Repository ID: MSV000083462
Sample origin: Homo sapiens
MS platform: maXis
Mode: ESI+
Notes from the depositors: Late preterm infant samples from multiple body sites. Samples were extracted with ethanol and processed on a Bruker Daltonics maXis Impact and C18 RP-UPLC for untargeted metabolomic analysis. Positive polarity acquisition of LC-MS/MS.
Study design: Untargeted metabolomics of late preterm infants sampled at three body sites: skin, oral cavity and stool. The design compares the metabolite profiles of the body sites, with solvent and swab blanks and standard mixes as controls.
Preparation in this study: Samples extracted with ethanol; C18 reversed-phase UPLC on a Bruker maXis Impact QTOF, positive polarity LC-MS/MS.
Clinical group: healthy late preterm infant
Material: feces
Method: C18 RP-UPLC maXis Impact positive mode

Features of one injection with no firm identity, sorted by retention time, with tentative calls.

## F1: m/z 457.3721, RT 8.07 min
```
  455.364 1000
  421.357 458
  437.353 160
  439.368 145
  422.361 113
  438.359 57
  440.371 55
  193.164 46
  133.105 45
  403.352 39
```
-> Precursor loses H2O to 439.368, 2 H2O to 421.357. Tentative formulas, best first: C27H53O3S+, score 0.16.

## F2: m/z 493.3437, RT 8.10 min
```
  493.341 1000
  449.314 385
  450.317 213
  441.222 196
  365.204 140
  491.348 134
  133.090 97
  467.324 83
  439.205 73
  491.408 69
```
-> Not annotated.

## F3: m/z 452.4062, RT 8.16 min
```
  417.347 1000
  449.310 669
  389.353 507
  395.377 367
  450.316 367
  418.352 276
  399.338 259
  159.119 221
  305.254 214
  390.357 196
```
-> No annotation.

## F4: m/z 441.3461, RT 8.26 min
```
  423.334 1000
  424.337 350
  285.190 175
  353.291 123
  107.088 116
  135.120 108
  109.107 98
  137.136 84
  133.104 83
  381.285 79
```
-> Low-mass fragments fit 135.120 C10H15+, 107.088 C8H11+.

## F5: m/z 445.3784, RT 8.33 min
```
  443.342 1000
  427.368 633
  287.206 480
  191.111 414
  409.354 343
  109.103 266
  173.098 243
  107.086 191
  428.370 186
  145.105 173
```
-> Precursor loses H2O to 427.368. Low-mass fragments fit 109.103 C8H13+.

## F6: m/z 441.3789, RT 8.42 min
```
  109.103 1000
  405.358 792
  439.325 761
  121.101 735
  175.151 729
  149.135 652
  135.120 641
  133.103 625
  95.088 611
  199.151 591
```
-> Ion formula probably C30H49O2+. This scan alone may not settle the call.
Annotated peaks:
m/z 109.103 C8H13+
m/z 121.101 C9H13+
m/z 133.103 C10H13+
m/z 149.135 C11H17+
m/z 175.151 C13H19+
m/z 199.151 C15H19+
m/z 405.358 C30H45+ loss of 2 H2O

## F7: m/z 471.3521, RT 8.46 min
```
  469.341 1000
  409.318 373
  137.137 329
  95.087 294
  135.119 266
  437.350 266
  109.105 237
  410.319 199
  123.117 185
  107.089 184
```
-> Ion formula probably C30H47O4+. This scan alone may not settle the call.

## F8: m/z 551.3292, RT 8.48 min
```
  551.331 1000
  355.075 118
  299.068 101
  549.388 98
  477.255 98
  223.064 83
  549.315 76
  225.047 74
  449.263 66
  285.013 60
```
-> Ion formula probably C33H44FN2O4+. This scan alone may not settle the call.

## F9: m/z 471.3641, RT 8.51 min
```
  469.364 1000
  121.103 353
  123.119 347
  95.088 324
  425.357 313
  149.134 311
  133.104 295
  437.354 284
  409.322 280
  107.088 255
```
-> Precursor loses CH2O2 to 425.357. Low-mass fragments fit 123.119 C9H15+, 95.088 C7H11+.

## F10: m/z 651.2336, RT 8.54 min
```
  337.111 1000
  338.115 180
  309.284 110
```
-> Tentative formulas, best first: C31H39O15+, score 0.16.

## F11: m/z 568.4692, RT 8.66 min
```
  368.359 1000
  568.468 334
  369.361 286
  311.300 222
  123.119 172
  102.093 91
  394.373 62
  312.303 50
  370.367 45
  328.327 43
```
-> Low-mass fragments fit 123.119 C9H15+. Tentative formulas, best first: C37H62NO3+, score 0.11; C32H62N3O5+, score 0.09.

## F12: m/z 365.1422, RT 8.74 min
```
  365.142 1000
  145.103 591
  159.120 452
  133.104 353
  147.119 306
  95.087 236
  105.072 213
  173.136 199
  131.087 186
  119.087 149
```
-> Ion formula probably C22H21O5+.
Annotated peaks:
m/z 95.087 C7H11+
m/z 105.072 C8H9+
m/z 119.087 C9H11+
m/z 131.087 C10H11+
m/z 145.103 C11H13+
m/z 147.119 C11H15+
m/z 159.120 C12H15+
m/z 365.142 precursor

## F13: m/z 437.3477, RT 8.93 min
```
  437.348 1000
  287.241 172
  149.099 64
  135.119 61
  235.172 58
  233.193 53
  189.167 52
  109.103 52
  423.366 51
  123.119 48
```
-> Low-mass fragments fit 135.119 C10H15+, 123.119 C9H15+, 109.103 C8H13+. Tentative formulas, best first: C24H45N4O3+, score 0.37.

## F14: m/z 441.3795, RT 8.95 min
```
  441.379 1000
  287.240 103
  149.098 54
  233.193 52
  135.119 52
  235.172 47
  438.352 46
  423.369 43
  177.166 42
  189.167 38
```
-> [M+H]+ of C30H48O2, probably 11-oxo-alpha-amyrin, CC1CCC2(C)CCC3(C)C(=CC(=O)C4C5(C)CCC(O)C(C)(C)C5CCC43C)C2C1C. Class: Prenol lipids.
Annotated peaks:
m/z 135.119 C10H15+
m/z 149.098 C10H13O+
m/z 177.166 C13H21+
m/z 189.167 C14H21+
m/z 233.193 C16H25O+
m/z 235.172 C15H23O2+
m/z 287.240 C20H31O+
m/z 423.369 C30H47O+ loss of H2O
m/z 441.379 precursor
Possible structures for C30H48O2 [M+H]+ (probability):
11-oxo-alpha-amyrin, CC1CCC2(C)CCC3(C)C(=CC(=O)C4C5(C)CCC(O)C(C)(C)C5CCC43C)C2C1C, p=72%
11-oxo-beta-amyrin, CC1(C)CCC2(C)CCC3(C)C(=CC(=O)C4C5(C)CCC(O)C(C)(C)C5CCC43C)C2C1, p=16%
not listed, p=12%

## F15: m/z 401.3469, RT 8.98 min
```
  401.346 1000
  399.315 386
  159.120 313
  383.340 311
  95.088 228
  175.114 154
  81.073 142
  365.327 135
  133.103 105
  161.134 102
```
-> Ion formula C27H45O2+; adduct and structure open. Class: Steroids and steroid derivatives. This scan alone may not settle the call.
Annotated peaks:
m/z 95.088 C7H11+
m/z 133.103 C10H13+
m/z 161.134 C12H17+
m/z 175.114 C12H15O+
m/z 365.327 C27H41+ loss of 2 H2O
m/z 401.346 precursor
Possible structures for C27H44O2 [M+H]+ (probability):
7-Oxocholesterol, CC(C)CCCC(C)C1CCC2C3C(=O)C=C4CC(O)CCC4(C)C3CCC12C, p=30%
CCCCCCCCC1CCC2C3C(=O)C=C4CC(O)CCC4(C)C3CCC12C, p=7%
CC(C)CCCC(C)C1CC(=O)C2C3CC=C4CC(O)CCC4(C)C3CCC12C, p=5%
CC(C)CCCC(C)C1CCC2C3CC=C4CC(O)CC(=O)C4(C)C3CCC12C, p=4%
CC(C)CCCC(C)C1CCC2C3CC(=O)C4=CC(O)CCC4(C)C3CCC12C (in silico), p=4%
not listed, p=50%
